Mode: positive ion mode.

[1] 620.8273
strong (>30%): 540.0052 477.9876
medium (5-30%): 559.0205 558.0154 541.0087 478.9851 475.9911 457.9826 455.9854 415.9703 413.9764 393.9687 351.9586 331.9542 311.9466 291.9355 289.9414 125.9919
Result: Reads as inorganic or metal-containing ion. Elutes at 0.2 min.

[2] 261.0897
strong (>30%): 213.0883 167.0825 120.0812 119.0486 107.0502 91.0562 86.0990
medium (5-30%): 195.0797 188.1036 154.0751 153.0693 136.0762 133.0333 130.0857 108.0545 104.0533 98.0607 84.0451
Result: Neutral losses: CH4S to 213.0883. Formula: undetermined. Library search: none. Elutes at 1.0 min.

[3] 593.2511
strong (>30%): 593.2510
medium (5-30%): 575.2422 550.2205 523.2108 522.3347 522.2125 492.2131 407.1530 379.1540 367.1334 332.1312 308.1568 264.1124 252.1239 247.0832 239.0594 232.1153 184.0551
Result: Neutral losses: H2O to 575.2422. Tentative formulas, best first: C32H37N2O9+ 0.09. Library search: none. Elutes at 2.0 min.

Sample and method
Species: Staphylococcus aureus
MS platform: maxis
Preparation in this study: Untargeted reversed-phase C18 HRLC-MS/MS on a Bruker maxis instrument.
This injection: medium: CA-MHB
Data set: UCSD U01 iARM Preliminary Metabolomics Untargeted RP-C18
